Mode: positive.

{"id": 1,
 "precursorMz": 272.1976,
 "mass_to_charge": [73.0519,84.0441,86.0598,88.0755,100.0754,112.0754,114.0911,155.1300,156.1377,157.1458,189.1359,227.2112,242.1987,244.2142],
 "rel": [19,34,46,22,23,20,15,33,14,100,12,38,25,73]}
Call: Low-mass fragments fit 114.0911 C6H12NO+, 112.0754 C6H10NO+, 100.0754 C5H10NO+, 88.0755 C4H10NO+, 86.0598 C4H8NO+, 84.0441 C4H6NO+. Commonly read as 84.0441 (glutamate or glutamine fragment), though other structures fit. No confident formula. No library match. tR 9.0 min.

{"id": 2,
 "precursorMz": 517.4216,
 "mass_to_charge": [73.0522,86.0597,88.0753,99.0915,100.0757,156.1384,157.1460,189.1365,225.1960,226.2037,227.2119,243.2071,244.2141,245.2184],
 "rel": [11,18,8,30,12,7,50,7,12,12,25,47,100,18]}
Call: Low-mass fragments fit 156.1384 C9H18NO+, 100.0757 C5H10NO+, 99.0915 C5H11N2+, 88.0753 C4H10NO+, 86.0597 C4H8NO+. Formula candidates: C28H57N2O6+ (score 0.29, explains 81%). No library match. tR 9.2 min.

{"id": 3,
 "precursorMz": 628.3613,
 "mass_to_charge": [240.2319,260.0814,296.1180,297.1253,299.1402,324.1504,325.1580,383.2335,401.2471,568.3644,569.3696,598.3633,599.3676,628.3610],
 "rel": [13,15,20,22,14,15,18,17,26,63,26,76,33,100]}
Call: No confident formula. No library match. tR 18.0 min.

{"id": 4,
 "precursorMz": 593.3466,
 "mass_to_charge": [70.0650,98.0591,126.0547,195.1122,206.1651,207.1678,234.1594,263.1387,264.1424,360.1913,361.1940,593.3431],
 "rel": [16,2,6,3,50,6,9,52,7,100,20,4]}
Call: Low-mass fragments fit 126.0547 C6H8NO2+, 70.0650 C4H8N+. Commonly read as 70.0650 (proline immonium), though other structures fit. No confident formula. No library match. tR 9.3 min.

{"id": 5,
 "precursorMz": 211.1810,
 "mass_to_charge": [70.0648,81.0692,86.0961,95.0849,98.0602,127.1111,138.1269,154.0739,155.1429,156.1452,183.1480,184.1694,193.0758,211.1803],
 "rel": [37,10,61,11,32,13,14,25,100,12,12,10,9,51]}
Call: Best ion formula, uncertain: C12H23N2O+. tR 10.7 min.
Annotated peaks: 211.1803: precursor | 184.1694: C11H22NO+ loss of HCN | 155.1429: C10H19O+ loss of C2H4N2 | 138.1269: C9H16N+ loss of C3H7NO | 127.1111: C8H15O+ loss of C4H8N2 | 98.0602: C5H8NO+ | 95.0849: C7H11+ | 86.0961: C5H12N+ | 81.0692: C6H9+ | 70.0648: C4H8N+

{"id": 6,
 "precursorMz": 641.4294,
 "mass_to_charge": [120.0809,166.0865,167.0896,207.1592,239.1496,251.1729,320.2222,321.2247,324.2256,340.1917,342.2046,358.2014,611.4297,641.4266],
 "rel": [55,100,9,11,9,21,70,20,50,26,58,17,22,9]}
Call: Low-mass fragments fit 166.0865 C9H12NO2+, 120.0809 C8H10N+. Commonly read as 120.0809 (phenylalanine immonium), though other structures fit. No confident formula. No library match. tR 11.3 min.

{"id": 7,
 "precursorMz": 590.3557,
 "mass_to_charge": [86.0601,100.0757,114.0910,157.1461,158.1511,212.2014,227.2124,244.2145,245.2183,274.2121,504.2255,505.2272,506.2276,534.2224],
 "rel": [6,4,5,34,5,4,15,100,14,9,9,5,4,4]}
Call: Low-mass fragments fit 86.0601 C4H8NO+. No confident formula. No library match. tR 18.8 min.

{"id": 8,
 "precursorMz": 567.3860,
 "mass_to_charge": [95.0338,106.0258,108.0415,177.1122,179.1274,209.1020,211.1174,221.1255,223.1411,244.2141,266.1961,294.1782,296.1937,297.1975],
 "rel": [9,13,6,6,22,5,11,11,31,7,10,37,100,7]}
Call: Formula candidates: C27H55N2O10+ (score 0.17, explains 89%). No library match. tR 9.0 min.

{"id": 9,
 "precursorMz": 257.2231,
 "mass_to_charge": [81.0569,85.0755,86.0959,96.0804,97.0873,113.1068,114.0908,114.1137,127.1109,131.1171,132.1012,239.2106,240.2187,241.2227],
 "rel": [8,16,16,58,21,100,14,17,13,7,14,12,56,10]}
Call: Best ion formula, uncertain: C14H29N2O2+. tR 9.4 min.
Annotated peaks: 132.1012: C6H14NO2+ | 131.1171: C6H15N2O+ | 127.1109: C8H15O+ | 114.0908: C6H12NO+ | 113.1068: C6H13N2+ | 96.0804: C6H10N+ | 86.0959: C5H12N+ | 85.0755: C4H9N2+

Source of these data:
Organism: Burkholderia
MS platform: impact
Run details: extract: solid-phase extraction; genotype: wild type; strain: Burkholderia cenocepacia K56-2; medium: LB
Project: Burkholderia trimethoprim LB
